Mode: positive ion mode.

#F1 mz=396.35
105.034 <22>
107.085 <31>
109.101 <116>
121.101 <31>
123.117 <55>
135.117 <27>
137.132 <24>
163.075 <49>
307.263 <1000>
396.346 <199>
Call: Fragments with one fitting formula: 123.117 C9H15+, 109.101 C8H13+. Retention time: 5.3 min.

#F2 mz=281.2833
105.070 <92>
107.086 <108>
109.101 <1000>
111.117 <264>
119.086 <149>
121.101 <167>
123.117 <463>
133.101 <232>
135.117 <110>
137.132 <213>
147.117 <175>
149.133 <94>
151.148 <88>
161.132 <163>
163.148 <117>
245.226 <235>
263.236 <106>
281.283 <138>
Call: Fragments with one fitting formula: 151.148 C11H19+, 137.132 C10H17+, 123.117 C9H15+, 111.117 C8H15+, 109.101 C8H13+. Retention time: 6.3 min.

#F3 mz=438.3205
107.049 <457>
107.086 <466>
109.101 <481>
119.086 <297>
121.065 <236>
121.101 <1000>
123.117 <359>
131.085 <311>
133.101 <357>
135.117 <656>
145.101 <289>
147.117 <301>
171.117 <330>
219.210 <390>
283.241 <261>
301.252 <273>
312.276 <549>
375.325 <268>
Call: Fragments with one fitting formula: 171.117 C13H15+, 135.117 C10H15+, 133.101 C10H13+, 131.085 C10H11+, 123.117 C9H15+, 109.101 C8H13+, 107.086 C8H11+, 107.049 C7H7O+. Retention time: 7.0 min.

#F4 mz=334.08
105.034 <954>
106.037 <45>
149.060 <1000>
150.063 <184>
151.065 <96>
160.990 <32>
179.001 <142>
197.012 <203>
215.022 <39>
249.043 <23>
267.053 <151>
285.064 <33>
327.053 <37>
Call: No annotation. Retention time: 4.8 min.

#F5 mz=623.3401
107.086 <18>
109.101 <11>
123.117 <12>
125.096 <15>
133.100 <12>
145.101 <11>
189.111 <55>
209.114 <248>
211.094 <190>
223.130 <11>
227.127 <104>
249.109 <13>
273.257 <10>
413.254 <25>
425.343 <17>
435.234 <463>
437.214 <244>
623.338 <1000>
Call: Unassigned. Retention time: 5.2 min.

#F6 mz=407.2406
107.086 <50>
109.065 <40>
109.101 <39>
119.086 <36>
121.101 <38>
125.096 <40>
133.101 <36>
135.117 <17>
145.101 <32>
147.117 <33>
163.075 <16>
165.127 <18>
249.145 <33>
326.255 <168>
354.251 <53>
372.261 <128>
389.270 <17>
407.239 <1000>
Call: Fragments with one fitting formula: 147.117 C11H15+, 145.101 C11H13+, 133.101 C10H13+, 125.096 C8H13O+, 119.086 C9H11+, 109.101 C8H13+, 109.065 C7H9O+, 107.086 C8H11+. Retention time: 4.7 min.

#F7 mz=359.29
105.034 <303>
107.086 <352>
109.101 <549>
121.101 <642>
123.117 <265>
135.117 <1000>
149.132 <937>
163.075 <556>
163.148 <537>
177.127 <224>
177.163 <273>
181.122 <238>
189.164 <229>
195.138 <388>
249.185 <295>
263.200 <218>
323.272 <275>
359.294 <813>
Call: Fragments with one fitting formula: 163.148 C12H19+, 149.132 C11H17+, 135.117 C10H15+, 123.117 C9H15+, 109.101 C8H13+, 107.086 C8H11+. Retention time: 5.6 min.

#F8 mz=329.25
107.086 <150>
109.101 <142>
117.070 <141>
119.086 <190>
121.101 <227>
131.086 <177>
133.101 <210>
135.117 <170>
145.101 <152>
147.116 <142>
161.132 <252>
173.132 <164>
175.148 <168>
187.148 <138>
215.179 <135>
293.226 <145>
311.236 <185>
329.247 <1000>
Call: Fragments with one fitting formula: 119.086 C9H11+, 117.070 C9H9+, 109.101 C8H13+, 107.086 C8H11+. Retention time: 6.5 min.

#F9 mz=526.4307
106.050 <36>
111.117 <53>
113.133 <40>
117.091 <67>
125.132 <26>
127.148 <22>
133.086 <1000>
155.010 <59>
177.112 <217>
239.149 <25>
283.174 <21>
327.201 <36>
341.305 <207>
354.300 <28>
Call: Fragments with one fitting formula: 133.086 C6H13O3+, 117.091 C6H13O2+, 111.117 C8H15+. Commonly read as 133.086 (polyethylene glycol unit), though other structures fit. Retention time: 6.0 min.

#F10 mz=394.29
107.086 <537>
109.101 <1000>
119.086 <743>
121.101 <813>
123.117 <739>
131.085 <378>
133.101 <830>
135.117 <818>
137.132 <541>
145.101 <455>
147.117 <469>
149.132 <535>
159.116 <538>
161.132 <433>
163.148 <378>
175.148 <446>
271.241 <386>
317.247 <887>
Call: Fragments with one fitting formula: 159.116 C12H15+, 137.132 C10H17+, 135.117 C10H15+, 133.101 C10H13+, 123.117 C9H15+, 119.086 C9H11+, 109.101 C8H13+, 107.086 C8H11+. Retention time: 6.8 min.

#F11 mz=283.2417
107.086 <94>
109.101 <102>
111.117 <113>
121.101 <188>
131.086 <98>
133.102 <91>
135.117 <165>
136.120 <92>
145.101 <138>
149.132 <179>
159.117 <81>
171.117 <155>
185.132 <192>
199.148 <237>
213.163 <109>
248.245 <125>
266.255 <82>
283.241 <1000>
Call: Fragments with one fitting formula: 171.117 C13H15+, 149.132 C11H17+, 145.101 C11H13+, 135.117 C10H15+, 131.086 C10H11+, 111.117 C8H15+, 109.101 C8H13+, 107.086 C8H11+. Retention time: 6.5 min.

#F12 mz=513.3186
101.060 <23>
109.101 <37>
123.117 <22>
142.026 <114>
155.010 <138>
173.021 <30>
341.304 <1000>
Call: Unassigned. Retention time: 6.5 min.

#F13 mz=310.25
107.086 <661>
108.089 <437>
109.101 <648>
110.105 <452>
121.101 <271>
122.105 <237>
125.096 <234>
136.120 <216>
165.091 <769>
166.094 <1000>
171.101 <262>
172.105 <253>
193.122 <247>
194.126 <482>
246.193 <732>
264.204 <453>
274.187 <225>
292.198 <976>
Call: Fragments with one fitting formula: 125.096 C8H13O+, 109.101 C8H13+, 107.086 C8H11+. Retention time: 5.3 min.

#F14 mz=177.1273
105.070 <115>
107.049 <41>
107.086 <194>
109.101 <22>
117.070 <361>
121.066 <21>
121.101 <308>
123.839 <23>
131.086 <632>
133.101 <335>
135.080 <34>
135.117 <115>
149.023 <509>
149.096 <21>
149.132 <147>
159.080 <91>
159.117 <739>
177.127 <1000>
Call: Fragments with one fitting formula: 159.117 C12H15+, 149.132 C11H17+, 135.117 C10H15+, 133.101 C10H13+, 131.086 C10H11+, 117.070 C9H9+, 107.086 C8H11+, 105.070 C8H9+. Retention time: 6.7 min.

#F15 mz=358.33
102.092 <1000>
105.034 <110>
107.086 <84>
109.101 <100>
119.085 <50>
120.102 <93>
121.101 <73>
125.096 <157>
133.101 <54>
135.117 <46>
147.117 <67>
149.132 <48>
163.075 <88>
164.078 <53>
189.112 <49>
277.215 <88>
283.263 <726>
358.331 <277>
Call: Fragments with one fitting formula: 147.117 C11H15+, 133.101 C10H13+, 125.096 C8H13O+, 120.102 C5H14NO2+, 119.085 C9H11+, 109.101 C8H13+, 107.086 C8H11+, 102.092 C5H12NO+. Retention time: 5.4 min.

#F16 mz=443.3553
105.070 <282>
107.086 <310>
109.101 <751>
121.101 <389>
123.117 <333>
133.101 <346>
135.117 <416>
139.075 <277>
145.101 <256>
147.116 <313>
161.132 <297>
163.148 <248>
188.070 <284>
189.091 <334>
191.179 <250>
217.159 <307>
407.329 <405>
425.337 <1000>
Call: Fragments with one fitting formula: 161.132 C12H17+, 147.116 C11H15+, 135.117 C10H15+, 133.101 C10H13+, 123.117 C9H15+, 109.101 C8H13+, 107.086 C8H11+, 105.070 C8H9+. Retention time: 6.7 min.

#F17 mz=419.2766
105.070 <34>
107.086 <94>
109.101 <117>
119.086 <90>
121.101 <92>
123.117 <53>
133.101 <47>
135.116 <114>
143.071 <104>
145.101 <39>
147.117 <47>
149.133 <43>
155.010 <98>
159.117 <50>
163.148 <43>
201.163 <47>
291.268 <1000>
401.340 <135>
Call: Fragments with one fitting formula: 159.117 C12H15+, 143.071 C7H11O3+, 135.116 C10H15+, 123.117 C9H15+, 109.101 C8H13+, 107.086 C8H11+. Retention time: 6.7 min.

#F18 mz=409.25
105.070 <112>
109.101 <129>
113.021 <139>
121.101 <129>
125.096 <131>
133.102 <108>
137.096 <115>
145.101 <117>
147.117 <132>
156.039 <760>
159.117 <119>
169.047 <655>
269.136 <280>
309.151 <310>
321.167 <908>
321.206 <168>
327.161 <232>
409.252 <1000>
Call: Fragments with one fitting formula: 159.117 C12H15+, 147.117 C11H15+, 145.101 C11H13+, 137.096 C9H13O+, 133.102 C10H13+, 125.096 C8H13O+, 109.101 C8H13+, 105.070 C8H9+. Retention time: 5.2 min.

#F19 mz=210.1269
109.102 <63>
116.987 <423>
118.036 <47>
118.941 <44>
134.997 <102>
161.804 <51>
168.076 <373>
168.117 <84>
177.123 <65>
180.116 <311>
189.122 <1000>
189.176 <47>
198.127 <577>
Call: Fragments with one fitting formula: 109.102 C8H13+. Retention time: 6.7 min.

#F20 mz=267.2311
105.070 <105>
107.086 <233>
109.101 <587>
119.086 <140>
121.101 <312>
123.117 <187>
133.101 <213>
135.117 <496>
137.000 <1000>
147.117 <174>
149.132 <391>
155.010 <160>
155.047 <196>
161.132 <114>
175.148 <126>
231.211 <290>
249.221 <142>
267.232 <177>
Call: Fragments with one fitting formula: 149.132 C11H17+, 135.117 C10H15+, 123.117 C9H15+, 109.101 C8H13+, 107.086 C8H11+. Retention time: 5.2 min.

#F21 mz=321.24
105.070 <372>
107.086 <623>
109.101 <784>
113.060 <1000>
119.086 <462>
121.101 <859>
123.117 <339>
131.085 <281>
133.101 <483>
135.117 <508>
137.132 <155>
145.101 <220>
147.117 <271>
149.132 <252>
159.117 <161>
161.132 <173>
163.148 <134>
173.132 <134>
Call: Fragments with one fitting formula: 137.132 C10H17+, 123.117 C9H15+, 119.086 C9H11+, 113.060 C6H9O2+, 109.101 C8H13+, 107.086 C8H11+, 105.070 C8H9+. Retention time: 6.1 min.

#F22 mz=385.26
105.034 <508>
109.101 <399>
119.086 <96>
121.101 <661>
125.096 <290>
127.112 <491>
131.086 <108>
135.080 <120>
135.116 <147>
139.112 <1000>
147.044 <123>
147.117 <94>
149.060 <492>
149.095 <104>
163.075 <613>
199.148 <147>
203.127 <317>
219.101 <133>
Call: Fragments with one fitting formula: 139.112 C9H15O+, 135.116 C10H15+, 135.080 C9H11O+, 131.086 C10H11+, 127.112 C8H15O+, 125.096 C8H13O+, 119.086 C9H11+, 109.101 C8H13+. Retention time: 5.3 min.

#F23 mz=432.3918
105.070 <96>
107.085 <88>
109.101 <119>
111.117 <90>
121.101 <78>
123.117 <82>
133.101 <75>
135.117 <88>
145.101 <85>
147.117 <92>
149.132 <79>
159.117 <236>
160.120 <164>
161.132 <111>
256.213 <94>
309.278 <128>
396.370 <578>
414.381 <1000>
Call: Fragments with one fitting formula: 161.132 C12H17+, 159.117 C12H15+, 147.117 C11H15+, 135.117 C10H15+, 111.117 C8H15+, 109.101 C8H13+, 107.085 C8H11+, 105.070 C8H9+. Retention time: 7.1 min.

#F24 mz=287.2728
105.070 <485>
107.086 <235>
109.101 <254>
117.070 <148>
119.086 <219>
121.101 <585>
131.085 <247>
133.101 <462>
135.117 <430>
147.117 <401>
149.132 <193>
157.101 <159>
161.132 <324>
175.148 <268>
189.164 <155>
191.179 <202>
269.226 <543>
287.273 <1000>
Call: Fragments with one fitting formula: 161.132 C12H17+, 147.117 C11H15+, 135.117 C10H15+, 133.101 C10H13+, 131.085 C10H11+, 109.101 C8H13+, 107.086 C8H11+, 105.070 C8H9+. Retention time: 6.6 min.

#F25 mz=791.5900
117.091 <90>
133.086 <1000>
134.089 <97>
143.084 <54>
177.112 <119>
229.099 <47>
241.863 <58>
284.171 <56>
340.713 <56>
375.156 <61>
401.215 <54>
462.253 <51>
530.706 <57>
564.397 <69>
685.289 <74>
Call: Likely formula C39H80O14 ([M+NH4]+, ion C39H84NO14+). The selected precursor is its M+1 isotope peak. (p = 0.76). Retention time: 6.2 min.

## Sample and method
The study covers: Homo sapiens, Felis catus
MS platform: qExactive
Preparation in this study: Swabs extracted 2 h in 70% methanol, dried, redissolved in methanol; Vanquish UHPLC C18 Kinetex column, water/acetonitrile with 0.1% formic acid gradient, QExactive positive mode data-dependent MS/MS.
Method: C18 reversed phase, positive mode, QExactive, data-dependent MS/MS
Extract: 70% methanol swab extract
Data set: Fermentation Festival Samples GNPS
Tags: Fermentation
